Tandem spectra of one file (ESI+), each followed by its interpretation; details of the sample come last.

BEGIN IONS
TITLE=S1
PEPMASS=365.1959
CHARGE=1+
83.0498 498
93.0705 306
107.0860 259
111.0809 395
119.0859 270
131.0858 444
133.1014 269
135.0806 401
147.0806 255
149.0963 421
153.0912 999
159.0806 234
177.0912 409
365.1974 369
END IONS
C20H29O6+; most likely C20H28O6 as [M+H]+. No structure assigned. Estimated probability 0.85. RT = 5.4 min.
Peaks: 83.0498 C5H7O+ | 93.0705 C7H9+ | 107.0860 C8H11+ | 111.0809 C7H11O+ | 119.0859 C9H11+ | 131.0858 C10H11+ | 147.0806 C10H11O+ | 153.0912 C9H13O2+ | 159.0806 C11H11O+ | 177.0912 C11H13O2+ | 365.1974 C20H29O6+ (precursor)

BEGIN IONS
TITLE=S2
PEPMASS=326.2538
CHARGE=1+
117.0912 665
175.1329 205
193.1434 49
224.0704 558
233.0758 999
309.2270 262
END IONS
C15H36NO6+; most likely C15H32O6 as [M+NH4]+. No structure assigned. Some main peaks are unassigned, so the spectrum may be mixed. RT = 5.5 min

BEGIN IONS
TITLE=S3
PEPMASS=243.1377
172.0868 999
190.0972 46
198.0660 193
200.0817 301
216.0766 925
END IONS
Ion formula probably C16H19O2+. This ion alone may not settle the call. RT = 5.5 min

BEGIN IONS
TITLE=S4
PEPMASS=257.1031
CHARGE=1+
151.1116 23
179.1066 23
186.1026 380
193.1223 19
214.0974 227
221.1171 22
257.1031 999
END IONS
[M+H]+ of C13H12N4O2; a weak lead is Lumiflavin, Cc1cc2nc3c(O)nc(=O)nc-3n(C)c2cc1C or something close to it. Estimated probability 0.50. RT = 5.5 min.
Peaks: 186.1026 C11H12N3+ (loss of C2HNO2) | 214.0974 C12H12N3O+ (loss of HNCO) | 257.1031 C13H13N4O2+ (precursor)

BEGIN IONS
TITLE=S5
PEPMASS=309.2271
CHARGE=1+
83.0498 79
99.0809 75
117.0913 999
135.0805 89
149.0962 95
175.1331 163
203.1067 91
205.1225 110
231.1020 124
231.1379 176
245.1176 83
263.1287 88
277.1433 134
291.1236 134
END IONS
Ion formula probably C15H33O6+. Estimated probability 0.56. RT = 5.6 min.
Peaks: 83.0498 C5H7O+ | 99.0809 C6H11O+ | 117.0913 C6H13O2+ | 175.1331 C9H19O3+
Possible structures for C15H32O6 [M+H]+ (probability): PPG (5), CC(O)COC(C)COC(C)COC(C)COC(C)CO (13%) | other (87%)

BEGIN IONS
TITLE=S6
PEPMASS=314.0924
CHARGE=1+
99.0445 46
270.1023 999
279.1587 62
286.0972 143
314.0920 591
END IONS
Mass differences fit CO to 286.0972, CO2 to 270.1023. RT = 5.6 min

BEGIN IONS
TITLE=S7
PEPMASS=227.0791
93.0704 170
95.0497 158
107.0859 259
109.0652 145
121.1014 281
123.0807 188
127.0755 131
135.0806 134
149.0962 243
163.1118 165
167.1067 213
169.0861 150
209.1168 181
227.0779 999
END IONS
Composition C11H12N2NaO2+; not identified further. This ion alone may not settle the call. Estimated probability 0.96. RT = 5.6 min.
Peaks: 93.0704 C7H9+ | 95.0497 C6H7O+ | 107.0859 C8H11+ | 109.0652 C7H9O+ | 127.0755 C7H11O2+ | 169.0861 C10H12NNa+• | 227.0779 C11H12N2NaO2+ (precursor)

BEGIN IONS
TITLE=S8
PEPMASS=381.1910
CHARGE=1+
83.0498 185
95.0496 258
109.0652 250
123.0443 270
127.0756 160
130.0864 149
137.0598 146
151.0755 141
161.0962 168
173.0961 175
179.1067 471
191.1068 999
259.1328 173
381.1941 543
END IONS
Small ions: 151.0755 C9H11O2+, 137.0598 C8H9O2+, 130.0864 C6H12NO2+, 127.0756 C7H11O2+, 123.0443 C7H7O2+, 109.0652 C7H9O+. RT = 5.6 min

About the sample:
Study organism: Bacillariophyta
Mass spectrometer: Q Exactive
Preparation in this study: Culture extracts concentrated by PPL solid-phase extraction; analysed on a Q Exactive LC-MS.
Sample metadata: extract: PPL solid-phase extraction
Title: Non-targeted metabolomics of diatom culture extracts
Keywords: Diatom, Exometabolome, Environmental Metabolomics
